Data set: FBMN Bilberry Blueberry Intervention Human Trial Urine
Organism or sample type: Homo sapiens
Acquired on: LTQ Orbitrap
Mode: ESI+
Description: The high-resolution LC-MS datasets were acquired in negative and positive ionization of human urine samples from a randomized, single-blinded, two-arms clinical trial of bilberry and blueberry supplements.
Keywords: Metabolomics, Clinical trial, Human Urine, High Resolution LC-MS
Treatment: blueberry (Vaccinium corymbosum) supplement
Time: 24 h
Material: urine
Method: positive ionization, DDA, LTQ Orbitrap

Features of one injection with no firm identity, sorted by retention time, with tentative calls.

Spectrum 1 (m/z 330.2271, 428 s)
strong (>30%): 123.117 [C9H15+] 141.127 [C9H17O+ loss of C8H15NO4] 151.111 [C10H15O+ loss of C7H17NO4] 169.122 [C10H17O2+ loss of C7H15NO3] 271.153 [C14H23O5+ loss of C3H9N]
medium (5-30%): 81.070 [C6H9+] 127.883 127.903 127.926 127.946 127.974 127.997 [C4H2NO4+] 128.008 128.041 133.101 [C10H13+ loss of C7H19NO5] 143.031 144.102 [C7H14NO2+ loss of C10H18O3] 191.076 191.116 191.128 [C9H19O4+ loss of C8H13NO] 191.164 [C10H23O3+ loss of C7H9NO2] 191.194 191.228 197.080 253.143 [C14H21O4+ loss of C3H11NO] 262.814 307.673 316.007
-> Likely formula C17H31NO5 ([M+H]+, ion C17H32NO5+). Confidence 0.83.

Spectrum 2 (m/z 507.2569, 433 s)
strong (>30%): 295.205 [C21H27O+] 313.215 [C21H29O2+ loss of C6H10O7] 331.226 [C21H31O3+ loss of C6H8O6] 471.236 [C27H35O7+ loss of 2 H2O] 489.246 [C27H37O8+ loss of H2O]
medium (5-30%): 127.934 127.976 128.019 128.059 128.096 143.036 191.158 191.211 191.229 191.772 199.794 253.194 [C19H25+] 262.816 267.210 [C20H27+] 277.195 [C21H25+] 283.205 [C20H27O+] 301.217 307.687 315.958 316.138 353.212 467.223 474.919
-> Best ion formula, uncertain: C27H39O9+. Confidence 0.67.

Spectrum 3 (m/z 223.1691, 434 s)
strong (>30%): 187.148 [C14H19+ loss of 2 H2O] 205.158 [C14H21O+ loss of H2O]
medium (5-30%): 68.887 70.921 85.101 [C6H13+ loss of C8H10O2] 109.100 [C8H13+ loss of C6H10O2] 113.096 [C7H13O+ loss of C7H10O] 127.905 127.963 127.984 143.027 163.148 [C12H19+ loss of C2H4O2] 167.107 [C10H15O2+ loss of C4H8] 177.163 [C13H21+ loss of CH2O2] 191.031 191.049 191.084 191.125 191.158 191.184 191.195 191.221 191.238 199.791
weak (<5%): 51.913 68.904 127.895 135.080 [C9H11O+ loss of C5H12O]
-> Likely formula C14H22O2 ([M+H]+, ion C14H23O2+). Confidence 0.82.
Chance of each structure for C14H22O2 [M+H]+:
  CC1CCC2(O)C(=O)CCC3C(C12)C3(C)C, p=0.13
  CC1(O)CCC2CCC(=O)C3C(C21)C3(C)C, p=0.12
  CC1(O)CCC2C(=O)CCC3C(C21)C3(C)C, p=0.05
  2-ethyl-6-methyl-12-oxatricyclo[6.3.1.01,6]dodecan-11-one, CCC1CCCC2(C)CC3CCC(=O)C12O3, p=0.04
  none of these, p=0.66

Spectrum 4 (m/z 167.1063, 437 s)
strong (>30%): 107.085 [C8H11+ loss of C2H4O2] 121.101 [C9H13+ loss of CH2O2] 149.095 [C10H13O+ loss of H2O]
medium (5-30%): 68.885 68.894 127.987 128.031 139.110 [C9H15O+ loss of CO] 143.031 149.022 149.132
-> Likely formula C10H14O2 ([M+H]+, ion C10H15O2+). A better scan would help confirm this. Confidence 0.75.
Chance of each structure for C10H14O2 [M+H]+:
  Perillic acid, C=C(C)C1CC=C(C(=O)O)CC1, p=0.26
  C=C(C)C1CC(=O)C2(C)OC2C1, p=0.07
  6-hydroxy-2-methyl-5-(prop-1-en-2-yl)cyclohex-2-en-1-one, C=C(C)C1CC=C(C)C(=O)C1O, p=0.04
  none of these, p=0.63

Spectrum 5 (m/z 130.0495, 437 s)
strong (>30%): 84.044 [C4H6NO+ loss of CH2O2]
medium (5-30%): 127.935 127.975
weak (<5%): 51.916 60.945 68.881 68.894 68.898 68.910 70.921 76.918 102.054 [C4H8NO2+ loss of CO] 127.880 127.894 127.904 127.918 128.030 128.050 128.073
-> Likely formula C5H7NO3 ([M+H]+, ion C5H8NO3+). A better scan would help confirm this. Confidence 0.71.
Chance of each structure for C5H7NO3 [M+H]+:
  Pyroglutamic acid, O=C1CCC(C(=O)O)N1, p=0.23
  none of these, p=0.77

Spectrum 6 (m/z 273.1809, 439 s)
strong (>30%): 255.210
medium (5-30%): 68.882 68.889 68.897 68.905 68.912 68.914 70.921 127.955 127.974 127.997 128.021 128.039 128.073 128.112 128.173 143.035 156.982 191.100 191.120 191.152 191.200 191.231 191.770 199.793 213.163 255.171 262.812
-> Ion formula C13H25N2O4+; adduct and structure open. A better scan would help confirm this. Much of the strong signal is not assigned to this ion.

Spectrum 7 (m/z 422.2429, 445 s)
strong (>30%): 255.148 [C16H19N2O+ loss of C9H13NO2]
medium (5-30%): 127.911 143.026 173.061 191.073 191.145 191.233 262.821 290.174 [C17H24NO3+ loss of C8H8N2] 297.159 [C18H21N2O2+ loss of C7H11NO] 343.272 353.186 [C21H25N2O3+ loss of C4H7N]
weak (<5%): 127.953 127.977 127.986 128.007 128.021 128.066 191.053 191.110 191.130 191.189 283.142 283.868 315.803 316.161 348.909 405.218 [C25H29N2O3+ loss of NH3]
-> Likely formula C25H31N3O3 ([M+H]+, ion C25H32N3O3+). Confidence 0.78.

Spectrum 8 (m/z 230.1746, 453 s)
strong (>30%): 130.122 [C7H16NO+ from *N1CCCCC1CCO] 156.101 [C8H14NO2+ from *C(=O)N1CCCCC1CCO] 174.112 [C8H16NO3+ from *OC(=O)N1CCCCC1CCO]
medium (5-30%): 132.101 [C6H14NO2+ loss of C6H10O] 184.169 [C11H22NO+ loss of CH2O2] 212.164 [C12H22NO2+ loss of H2O]
weak (<5%): 68.883 68.890 68.895 68.907 86.096 [C5H12N+ loss of C7H12O3] 127.940 127.966 128.019 128.063 143.027 191.093 191.110 191.146 191.193 191.221 191.244 199.796
-> [M+H]+ of C12H23NO3, probably Icaridin, CCC(C)OC(=O)N1CCCCC1CCO. Confidence 0.83.
Chance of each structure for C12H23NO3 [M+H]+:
  Icaridin, CCC(C)OC(=O)N1CCCCC1CCO, p=0.83
  none of these, p=0.17
